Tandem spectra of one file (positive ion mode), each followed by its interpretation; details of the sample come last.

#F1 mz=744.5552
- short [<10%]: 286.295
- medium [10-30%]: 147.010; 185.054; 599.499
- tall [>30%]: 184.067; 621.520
Tentative composition C41H79NO8P+. This scan alone may not settle the call. Much of the strong signal is not assigned to this ion. RT 23.6 min.

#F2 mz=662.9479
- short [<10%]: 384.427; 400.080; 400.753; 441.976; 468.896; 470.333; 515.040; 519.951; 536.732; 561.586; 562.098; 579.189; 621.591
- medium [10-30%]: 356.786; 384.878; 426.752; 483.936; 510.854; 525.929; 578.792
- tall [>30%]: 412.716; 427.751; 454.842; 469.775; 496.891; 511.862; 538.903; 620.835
Reads as inorganic or metal-containing ion. RT 23.6 min.

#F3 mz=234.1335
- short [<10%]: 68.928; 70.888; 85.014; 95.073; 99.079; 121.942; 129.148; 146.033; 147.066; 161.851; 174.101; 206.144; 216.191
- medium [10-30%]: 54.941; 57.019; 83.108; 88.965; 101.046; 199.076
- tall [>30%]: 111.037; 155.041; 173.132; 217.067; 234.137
No confident formula. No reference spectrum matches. RT 23.6 min.

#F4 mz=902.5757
- short [<10%]: 85.987; 95.092; 104.134; 107.013; 131.065; 146.876; 265.215 [C17H29O2+]; 301.343; 304.021 [C10H11NO8P+]; 313.132; 407.089; 559.478; 621.207; 621.744; 622.144; 626.114; 633.452; 719.726; 741.376; 757.343; 758.551
- medium [10-30%]: 184.074; 305.978; 339.086 [C19H15O6+]; 339.406; 634.495 [C38H69NO4P+]; 817.656
- tall [>30%]: 625.530 [C38H74O4P+]
Tentative composition C47H85NO13P+. RT 23.5 min.

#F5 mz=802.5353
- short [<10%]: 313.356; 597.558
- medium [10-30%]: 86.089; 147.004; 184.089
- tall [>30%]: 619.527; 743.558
C44H78NNaO8P+; most likely C44H78NO8P as [M+Na]+. No structure assigned. Class: Glycerophospholipids. This scan alone may not settle the call. RT 23.6 min.

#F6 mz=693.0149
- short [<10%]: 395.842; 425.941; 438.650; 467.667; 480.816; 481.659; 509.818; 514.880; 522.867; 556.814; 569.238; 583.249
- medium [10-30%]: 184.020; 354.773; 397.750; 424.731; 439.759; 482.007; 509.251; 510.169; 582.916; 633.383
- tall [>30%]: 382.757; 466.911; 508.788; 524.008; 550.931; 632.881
Reads as inorganic or metal-containing ion. RT 23.6 min.

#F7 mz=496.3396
- short [<10%]: 86.080; 441.385
- medium [10-30%]: 105.142; 479.295
- tall [>30%]: 104.059; 184.110 [C6H19NO3P+]; 185.096 [C13H13O+]
Tentative composition C24H51NO7P+. RT 23.6 min.

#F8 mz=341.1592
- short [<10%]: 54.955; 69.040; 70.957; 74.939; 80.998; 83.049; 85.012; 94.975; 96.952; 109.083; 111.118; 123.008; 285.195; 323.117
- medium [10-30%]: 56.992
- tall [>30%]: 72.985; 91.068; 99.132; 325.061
Tentative composition C17H25O7+. Another ion of the same compound would help confirm this. Much of the strong signal is not assigned to this ion. RT 23.6 min.

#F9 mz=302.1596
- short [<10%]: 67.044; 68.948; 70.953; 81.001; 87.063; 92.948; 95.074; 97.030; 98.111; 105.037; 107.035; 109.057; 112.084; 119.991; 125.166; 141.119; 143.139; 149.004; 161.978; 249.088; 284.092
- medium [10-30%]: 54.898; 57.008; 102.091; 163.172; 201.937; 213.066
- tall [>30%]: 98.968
Tentative composition C14H24NO6+. This scan alone may not settle the call. Much of the strong signal is not assigned to this ion. RT 23.6 min.

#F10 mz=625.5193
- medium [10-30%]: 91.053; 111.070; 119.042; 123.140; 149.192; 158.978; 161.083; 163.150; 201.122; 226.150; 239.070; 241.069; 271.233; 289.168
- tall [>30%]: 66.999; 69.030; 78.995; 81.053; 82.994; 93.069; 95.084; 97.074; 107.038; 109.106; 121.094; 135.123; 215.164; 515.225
Tentative composition C41H69O4+. Much of the strong signal is not assigned to this ion. RT 23.6 min.

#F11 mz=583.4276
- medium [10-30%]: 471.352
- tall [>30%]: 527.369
Tentative composition C37H60O3P+. This scan alone may not settle the call. RT 23.5 min.

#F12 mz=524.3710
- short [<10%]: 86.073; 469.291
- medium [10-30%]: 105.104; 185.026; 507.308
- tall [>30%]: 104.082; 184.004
Composition C26H55NO7P+; not identified further. This scan alone may not settle the call. RT 23.6 min.

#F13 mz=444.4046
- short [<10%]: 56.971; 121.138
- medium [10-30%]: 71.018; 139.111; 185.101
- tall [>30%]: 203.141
Composition C26H54NO4+; not identified further. This scan alone may not settle the call. RT 23.6 min.

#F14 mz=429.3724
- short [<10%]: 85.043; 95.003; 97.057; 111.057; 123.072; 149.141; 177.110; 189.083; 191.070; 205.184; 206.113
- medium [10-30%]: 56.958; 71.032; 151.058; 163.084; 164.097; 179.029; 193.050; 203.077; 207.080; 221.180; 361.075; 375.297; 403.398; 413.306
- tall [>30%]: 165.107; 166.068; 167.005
Composition C29H49O2+; not identified further. This scan alone may not settle the call. Much of the strong signal is not assigned to this ion. RT 23.6 min.

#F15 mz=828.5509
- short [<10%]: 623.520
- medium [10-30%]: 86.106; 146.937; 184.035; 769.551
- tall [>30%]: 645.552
Tentative composition C46H80NNaO8P+. This scan alone may not settle the call. RT 23.6 min.

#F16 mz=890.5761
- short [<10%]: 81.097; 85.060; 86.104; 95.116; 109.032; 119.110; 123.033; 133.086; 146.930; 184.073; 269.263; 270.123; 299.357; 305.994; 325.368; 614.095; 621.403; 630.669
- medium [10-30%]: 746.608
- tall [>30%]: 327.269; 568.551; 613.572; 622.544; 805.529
Tentative composition C46H85NO13P+. This scan alone may not settle the call. RT 23.6 min.

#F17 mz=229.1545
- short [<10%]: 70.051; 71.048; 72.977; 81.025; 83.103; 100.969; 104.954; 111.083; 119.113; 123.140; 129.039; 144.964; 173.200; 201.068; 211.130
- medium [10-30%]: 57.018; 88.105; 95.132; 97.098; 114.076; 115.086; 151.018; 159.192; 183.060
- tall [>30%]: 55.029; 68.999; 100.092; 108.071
Tentative composition C11H21N2O3+. This scan alone may not settle the call. RT 23.6 min.

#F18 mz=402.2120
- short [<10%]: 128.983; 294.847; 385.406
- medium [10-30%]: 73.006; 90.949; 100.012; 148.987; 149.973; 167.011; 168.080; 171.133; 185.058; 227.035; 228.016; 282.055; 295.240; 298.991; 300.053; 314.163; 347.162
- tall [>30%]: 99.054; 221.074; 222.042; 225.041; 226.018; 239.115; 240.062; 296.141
Reads as siloxane background ion. This scan alone may not settle the call. RT 23.6 min.

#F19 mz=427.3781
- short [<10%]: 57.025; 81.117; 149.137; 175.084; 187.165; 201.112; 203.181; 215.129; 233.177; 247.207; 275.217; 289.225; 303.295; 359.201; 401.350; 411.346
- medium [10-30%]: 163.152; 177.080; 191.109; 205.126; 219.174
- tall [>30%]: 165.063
Tentative composition C26H51O4+. This scan alone may not settle the call. Much of the strong signal is not assigned to this ion. RT 23.6 min.

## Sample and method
Organism: Homo sapiens
Acquired on: Orbitrap Eclipse
Run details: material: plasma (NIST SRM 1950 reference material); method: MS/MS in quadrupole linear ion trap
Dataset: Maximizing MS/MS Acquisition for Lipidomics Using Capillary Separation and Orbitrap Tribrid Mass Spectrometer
